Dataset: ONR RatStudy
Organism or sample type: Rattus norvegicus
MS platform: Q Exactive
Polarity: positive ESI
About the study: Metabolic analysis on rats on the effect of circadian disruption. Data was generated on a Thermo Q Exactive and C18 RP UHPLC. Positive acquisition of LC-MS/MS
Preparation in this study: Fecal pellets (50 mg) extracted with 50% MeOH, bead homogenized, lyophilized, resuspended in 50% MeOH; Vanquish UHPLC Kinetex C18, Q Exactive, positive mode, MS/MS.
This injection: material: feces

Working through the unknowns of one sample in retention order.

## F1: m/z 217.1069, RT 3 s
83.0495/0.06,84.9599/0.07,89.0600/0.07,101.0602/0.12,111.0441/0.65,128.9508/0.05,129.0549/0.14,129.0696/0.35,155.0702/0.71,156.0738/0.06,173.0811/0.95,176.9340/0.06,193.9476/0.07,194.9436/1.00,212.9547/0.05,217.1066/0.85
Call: Ion formula probably C10H17O5+. This scan alone may not settle the call.
Fragment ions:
  217.1066 C10H17O5+ (precursor)
  173.0811 C8H13O4+ (loss of C2H4O)
  155.0702 C8H11O3+ (loss of C2H6O2)
  129.0549 C6H9O3+ (loss of C4H8O2)
  111.0441 C6H7O2+
  101.0602 C5H9O2+
  89.0600 C4H9O2+
  83.0495 C5H7O+

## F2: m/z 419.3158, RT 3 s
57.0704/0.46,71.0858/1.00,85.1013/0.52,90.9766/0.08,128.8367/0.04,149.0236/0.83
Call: Ion C26H43O4+, likely [M+H]+ of C26H42O4; structure open. Class: Benzene and substituted derivatives.
Fragment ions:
  149.0236 C8H5O3+
  85.1013 C6H13+
  71.0858 C5H11+
  57.0704 C4H9+
Possible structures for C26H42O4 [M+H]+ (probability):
  0.30 Diisononyl phthalate, CC(C)CCCCCCOC(=O)c1ccccc1C(=O)OCCCCCCC(C)C
  0.05 Bis(3,5,5-trimethylhexyl) phthalate, CC(CCOC(=O)c1ccccc1C(=O)OCCC(C)CC(C)(C)C)CC(C)(C)C
  0.03 bis(2,4-dimethylheptyl) benzene-1,2-dicarboxylate, CCCC(C)CC(C)COC(=O)c1ccccc1C(=O)OCC(C)CC(C)CCC
  0.62 not listed

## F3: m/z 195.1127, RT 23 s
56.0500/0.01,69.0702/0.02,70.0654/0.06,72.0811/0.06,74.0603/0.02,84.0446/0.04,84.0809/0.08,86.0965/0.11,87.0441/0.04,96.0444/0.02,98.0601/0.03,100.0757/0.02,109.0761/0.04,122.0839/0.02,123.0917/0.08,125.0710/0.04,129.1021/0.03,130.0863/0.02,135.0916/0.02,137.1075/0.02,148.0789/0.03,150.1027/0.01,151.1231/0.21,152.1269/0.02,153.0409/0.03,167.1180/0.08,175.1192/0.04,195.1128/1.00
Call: Composition C10H15N2O2+; not identified further. This scan alone may not settle the call.
Fragment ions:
  195.1128 C10H15N2O2+ (precursor)
  167.1180 C9H15N2O+ (loss of CO)
  151.1231 C9H15N2+ (loss of CO2)
  137.1075 C8H13N2+ (loss of C2H2O2)
  135.0916 C8H11N2+ (loss of C2H4O2)
  130.0863 C6H12NO2+ (loss of C4H3N)
  129.1021 C6H13N2O+ (loss of C4H2O)
  125.0710 C6H9N2O+ (loss of C4H6O)
  123.0917 C7H11N2+ (loss of C3H4O2)
  109.0761 C6H9N2+ (loss of C4H6O2)
  100.0757 C5H10NO+ (loss of C5H5NO)
  98.0601 C5H8NO+ (loss of C5H7NO)
  96.0444 C5H6NO+ (loss of C5H9NO)
  87.0441 C4H7O2+
  86.0965 C5H12N+
  84.0809 C5H10N+
  84.0446 C4H6NO+
  74.0603 C3H8NO+
  72.0811 C4H10N+
  70.0654 C4H8N+
  69.0702 C5H9+
  56.0500 C3H6N+

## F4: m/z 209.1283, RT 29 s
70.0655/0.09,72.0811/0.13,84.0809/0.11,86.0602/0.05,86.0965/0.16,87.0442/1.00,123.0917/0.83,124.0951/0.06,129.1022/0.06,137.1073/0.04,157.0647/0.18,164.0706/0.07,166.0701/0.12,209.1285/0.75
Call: Ion formula probably C11H17N2O2+.
Fragment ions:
  209.1285 C11H17N2O2+ (precursor)
  164.0706 C9H10NO2+ (loss of C2H7N)
  137.1073 C8H13N2+ (loss of C3H4O2)
  129.1022 C6H13N2O+ (loss of C5H4O)
  123.0917 C7H11N2+ (loss of C4H6O2)
  87.0442 C4H7O2+
  86.0965 C5H12N+
  86.0602 C4H8NO+
  84.0809 C5H10N+
  72.0811 C4H10N+
  70.0655 C4H8N+

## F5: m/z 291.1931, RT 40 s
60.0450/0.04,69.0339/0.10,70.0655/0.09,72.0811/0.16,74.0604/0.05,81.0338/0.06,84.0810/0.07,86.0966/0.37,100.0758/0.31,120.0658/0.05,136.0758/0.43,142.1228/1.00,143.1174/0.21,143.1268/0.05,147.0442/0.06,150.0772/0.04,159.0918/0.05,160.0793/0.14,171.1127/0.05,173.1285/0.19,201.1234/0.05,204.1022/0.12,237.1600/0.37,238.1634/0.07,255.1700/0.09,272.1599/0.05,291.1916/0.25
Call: Ion formula probably C13H27N2O5+. May be an in-source fragment.
Fragment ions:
  291.1916 C13H27N2O5+ (precursor)
  255.1700 C13H23N2O3+ (loss of 2 H2O)
  237.1600 C13H21N2O2+ (loss of 3 H2O)
  201.1234 C9H17N2O3+ (loss of C4H10O2)
  173.1285 C8H17N2O2+
  171.1127 C8H15N2O2+
  159.0918 C10H11N2+
  147.0442 C9H7O2+
  143.1174 C7H15N2O+
  142.1228 C8H16NO+
  136.0758 C8H10NO+
  120.0658 C4H10NO3+
  100.0758 C5H10NO+
  86.0966 C5H12N+
  84.0810 C5H10N+
  81.0338 C5H5O+
  74.0604 C3H8NO+
  72.0811 C4H10N+
  70.0655 C4H8N+
  69.0339 C4H5O+
  60.0450 C2H6NO+

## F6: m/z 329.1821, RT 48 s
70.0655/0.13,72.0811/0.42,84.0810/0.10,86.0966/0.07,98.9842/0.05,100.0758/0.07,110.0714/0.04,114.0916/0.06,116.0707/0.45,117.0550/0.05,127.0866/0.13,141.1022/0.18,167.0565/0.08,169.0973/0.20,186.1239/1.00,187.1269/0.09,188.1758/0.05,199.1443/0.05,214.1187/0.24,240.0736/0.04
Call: [M+H]+ of C14H24N4O5; a weak lead is Asn-Val-Pro, CC(C)C(NC(=O)C(N)CC(N)=O)C(=O)N1CCCC1C(=O)O or something close to it. Class: Carboxylic acids and derivatives.
Fragment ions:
  214.1187 C9H16N3O3+
  199.1443 C10H19N2O2+
  188.1758 C9H22N3O+
  186.1239 C8H16N3O2+
  169.0973 C8H13N2O2+
  167.0565 C6H7N4O2+
  141.1022 C7H13N2O+
  127.0866 C6H11N2O+
  117.0550 C5H9O3+
  116.0707 C5H10NO2+
  114.0916 C6H12NO+
  110.0714 C5H8N3+
  100.0758 C5H10NO+
  86.0966 C5H12N+
  84.0810 C5H10N+
  72.0811 C4H10N+
  70.0655 C4H8N+
Possible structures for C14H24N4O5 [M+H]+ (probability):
  0.59 Asn-Val-Pro, CC(C)C(NC(=O)C(N)CC(N)=O)C(=O)N1CCCC1C(=O)O
  0.41 not listed

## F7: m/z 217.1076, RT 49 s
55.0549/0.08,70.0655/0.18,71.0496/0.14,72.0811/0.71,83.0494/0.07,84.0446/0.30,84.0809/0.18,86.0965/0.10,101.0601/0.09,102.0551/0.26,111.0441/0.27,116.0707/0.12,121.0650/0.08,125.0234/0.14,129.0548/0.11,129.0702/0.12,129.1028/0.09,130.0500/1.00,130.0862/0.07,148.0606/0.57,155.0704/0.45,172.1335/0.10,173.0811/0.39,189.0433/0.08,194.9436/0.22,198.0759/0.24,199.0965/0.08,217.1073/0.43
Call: Likely Azimexon, CC(C)(N1CC1C#N)N1CC1C(N)=O or a close isomer (C9H14N4O, [M+Na]+). This scan alone may not settle the call.
Fragment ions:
  217.1073 C9H14N4NaO+ (precursor)
  199.0965 C9H12N4Na+ (loss of H2O)
  130.0500 C6H7N2Na+•
  129.1028 C6H13N2O+ (loss of C3HN2Na)
  129.0548 C7H8NNa+•
  86.0965 C5H12N+
  84.0809 C5H10N+
  84.0446 C4H6NO+
  83.0494 C5H7O+
  72.0811 C4H10N+
  71.0496 C4H7O+
  70.0655 C4H8N+
  55.0549 C4H7+
Possible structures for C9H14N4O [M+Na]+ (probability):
  0.40 Azimexon, CC(C)(N1CC1C#N)N1CC1C(N)=O
  0.60 not listed

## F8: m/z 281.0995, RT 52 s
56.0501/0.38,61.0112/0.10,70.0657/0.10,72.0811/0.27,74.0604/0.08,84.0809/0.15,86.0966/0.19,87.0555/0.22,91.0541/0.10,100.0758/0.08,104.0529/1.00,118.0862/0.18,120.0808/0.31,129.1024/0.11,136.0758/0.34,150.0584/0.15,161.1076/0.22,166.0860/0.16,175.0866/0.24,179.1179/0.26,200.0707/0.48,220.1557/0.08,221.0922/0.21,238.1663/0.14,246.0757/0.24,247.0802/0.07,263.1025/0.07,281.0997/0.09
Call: Likely H-met-met-oh, CSCCC(N)C(=O)NC(CCSC)C(=O)O or a close isomer (C10H20N2O3S2, [M+H]+). Class: Carboxylic acids and derivatives.
Fragment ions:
  281.0997 C10H21N2O3S2+ (precursor)
  179.1179 C10H15N2O+
  166.0860 C9H12NO2+
  161.1076 C10H13N2+
  150.0584 C5H12NO2S+
  136.0758 C8H10NO+
  129.1024 C6H13N2O+
  120.0808 C8H10N+
  118.0862 C5H12NO2+
  104.0529 C4H10NS+
  100.0758 C5H10NO+
  91.0541 C7H7+
  87.0555 C3H7N2O+
  86.0966 C5H12N+
  84.0809 C5H10N+
  74.0604 C3H8NO+
  72.0811 C4H10N+
  70.0657 C4H8N+
  61.0112 C2H5S+
  56.0501 C3H6N+
Possible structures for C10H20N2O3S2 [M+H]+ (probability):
  0.74 H-met-met-oh, CSCCC(N)C(=O)NC(CCSC)C(=O)O
  0.26 not listed

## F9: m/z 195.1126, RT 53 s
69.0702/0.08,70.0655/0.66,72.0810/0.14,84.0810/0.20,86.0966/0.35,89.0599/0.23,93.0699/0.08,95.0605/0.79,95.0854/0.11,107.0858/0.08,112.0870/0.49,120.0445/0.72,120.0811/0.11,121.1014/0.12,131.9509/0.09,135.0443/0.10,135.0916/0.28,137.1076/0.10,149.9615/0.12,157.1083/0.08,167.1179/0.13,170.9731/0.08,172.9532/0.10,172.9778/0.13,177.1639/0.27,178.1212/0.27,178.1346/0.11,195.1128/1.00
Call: Ion formula probably C10H15N2O2+.
Fragment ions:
  195.1128 C10H15N2O2+ (precursor)
  167.1179 C9H15N2O+ (loss of CO)
  137.1076 C8H13N2+ (loss of C2H2O2)
  135.0916 C8H11N2+ (loss of C2H4O2)
  135.0443 C8H7O2+ (loss of C2H8N2)
  121.1014 C9H13+ (loss of CH2N2O2)
  120.0811 C8H10N+ (loss of C2H5NO2)
  120.0445 C7H6NO+ (loss of C3H9NO)
  107.0858 C8H11+ (loss of C2H4N2O2)
  95.0854 C7H11+
  95.0605 C5H7N2+
  93.0699 C7H9+
  86.0966 C5H12N+
  84.0810 C5H10N+
  72.0810 C4H10N+
  70.0655 C4H8N+
  69.0702 C5H9+

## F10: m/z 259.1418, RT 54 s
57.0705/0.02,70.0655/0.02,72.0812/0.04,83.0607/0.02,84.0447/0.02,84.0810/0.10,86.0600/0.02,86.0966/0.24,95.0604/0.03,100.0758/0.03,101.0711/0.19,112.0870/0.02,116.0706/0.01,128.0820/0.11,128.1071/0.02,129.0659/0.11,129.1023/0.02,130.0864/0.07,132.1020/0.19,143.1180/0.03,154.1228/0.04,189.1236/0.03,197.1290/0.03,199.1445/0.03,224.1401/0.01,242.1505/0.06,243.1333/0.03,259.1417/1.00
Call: Low-mass fragments fit 129.0659 C5H9N2O2+, 101.0711 C4H9N2O+, 95.0604 C5H7N2+, 86.0966 C5H12N+, 86.0600 C4H8NO+, 84.0810 C5H10N+, 84.0447 C4H6NO+, 83.0607 C4H7N2+, 72.0812 C4H10N+, 70.0655 C4H8N+, 57.0705 C4H9+. Possible markers: 86.0966 (leucine or isoleucine immonium), 84.0810 (lysine or pipecolate immonium).

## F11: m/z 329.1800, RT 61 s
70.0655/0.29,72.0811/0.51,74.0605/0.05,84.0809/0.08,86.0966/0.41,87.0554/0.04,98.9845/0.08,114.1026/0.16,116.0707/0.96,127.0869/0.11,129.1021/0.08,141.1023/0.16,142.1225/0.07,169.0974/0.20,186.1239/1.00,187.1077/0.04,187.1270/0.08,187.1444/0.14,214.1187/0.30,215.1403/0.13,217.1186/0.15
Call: [M+H]+ of C14H24N4O5; a weak lead is Asn-Val-Pro, CC(C)C(NC(=O)C(N)CC(N)=O)C(=O)N1CCCC1C(=O)O or something close to it. Class: Carboxylic acids and derivatives.
Fragment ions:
  217.1186 C9H17N2O4+
  215.1403 C10H19N2O3+
  214.1187 C9H16N3O3+
  187.1444 C9H19N2O2+
  187.1077 C8H15N2O3+
  186.1239 C8H16N3O2+
  169.0974 C8H13N2O2+
  142.1225 C8H16NO+
  141.1023 C7H13N2O+
  129.1021 C6H13N2O+
  127.0869 C6H11N2O+
  116.0707 C5H10NO2+
  114.1026 C5H12N3+
  87.0554 C3H7N2O+
  86.0966 C5H12N+
  84.0809 C5H10N+
  74.0605 C3H8NO+
  72.0811 C4H10N+
  70.0655 C4H8N+
Possible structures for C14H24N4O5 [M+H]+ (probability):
  0.69 Asn-Val-Pro, CC(C)C(NC(=O)C(N)CC(N)=O)C(=O)N1CCCC1C(=O)O
  0.31 not listed

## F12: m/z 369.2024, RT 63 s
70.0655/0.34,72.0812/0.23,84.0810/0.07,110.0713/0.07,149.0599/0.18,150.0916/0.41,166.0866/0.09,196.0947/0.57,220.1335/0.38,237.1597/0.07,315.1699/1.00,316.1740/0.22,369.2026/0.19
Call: Mass differences fit 3 H2O to 315.1699. Low-mass fragments fit 84.0810 C5H10N+, 72.0812 C4H10N+, 70.0655 C4H8N+. Possible markers: 70.0655 (proline immonium). Ranked ion formulas (unconfirmed): C18H29N2O6+ (92% of fragment height).

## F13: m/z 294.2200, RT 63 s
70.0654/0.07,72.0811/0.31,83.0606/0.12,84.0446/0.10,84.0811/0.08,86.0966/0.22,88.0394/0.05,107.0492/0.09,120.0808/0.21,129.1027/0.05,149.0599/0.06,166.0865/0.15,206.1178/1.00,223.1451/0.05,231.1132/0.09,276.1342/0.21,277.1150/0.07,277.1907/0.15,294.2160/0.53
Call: Ion C16H28N3O2+, likely [M+H]+ of C16H27N3O2; structure open.
Fragment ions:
  294.2160 C16H28N3O2+ (precursor)
  277.1907 C16H25N2O2+ (loss of NH3)
  223.1451 C12H19N2O2+ (loss of C4H9N)
  206.1178 C12H16NO2+ (loss of C4H12N2)
  166.0865 C9H12NO2+
  149.0599 C9H9O2+
  129.1027 C6H13N2O+
  120.0808 C8H10N+
  107.0492 C7H7O+
  88.0394 C3H6NO2+
  86.0966 C5H12N+
  84.0811 C5H10N+
  84.0446 C4H6NO+
  83.0606 C4H7N2+
  72.0811 C4H10N+
  70.0654 C4H8N+
Possible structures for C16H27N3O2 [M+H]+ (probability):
  0.06 NCCCCNCCCNC(=O)CCc1ccc(O)cc1 (in silico)
  0.05 NCCCCNCCCNC(=O)CCc1ccccc1O (in silico)
  0.89 not listed

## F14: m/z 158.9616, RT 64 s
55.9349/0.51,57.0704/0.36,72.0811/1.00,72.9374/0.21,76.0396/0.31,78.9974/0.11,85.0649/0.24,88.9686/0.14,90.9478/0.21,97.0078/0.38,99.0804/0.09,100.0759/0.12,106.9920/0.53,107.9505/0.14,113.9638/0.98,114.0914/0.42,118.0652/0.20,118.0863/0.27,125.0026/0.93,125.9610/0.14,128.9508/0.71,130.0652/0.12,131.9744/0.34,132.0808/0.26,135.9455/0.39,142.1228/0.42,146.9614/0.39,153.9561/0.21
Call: Reads as inorganic or metal-containing ion.

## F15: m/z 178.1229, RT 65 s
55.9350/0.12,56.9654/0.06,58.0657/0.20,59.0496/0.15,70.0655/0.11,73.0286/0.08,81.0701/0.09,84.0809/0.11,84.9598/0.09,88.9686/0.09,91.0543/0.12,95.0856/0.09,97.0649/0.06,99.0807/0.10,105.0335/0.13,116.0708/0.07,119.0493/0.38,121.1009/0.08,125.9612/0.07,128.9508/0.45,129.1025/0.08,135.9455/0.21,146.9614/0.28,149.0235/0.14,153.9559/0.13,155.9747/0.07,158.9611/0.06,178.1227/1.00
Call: Composition C11H16NO+; not identified further.
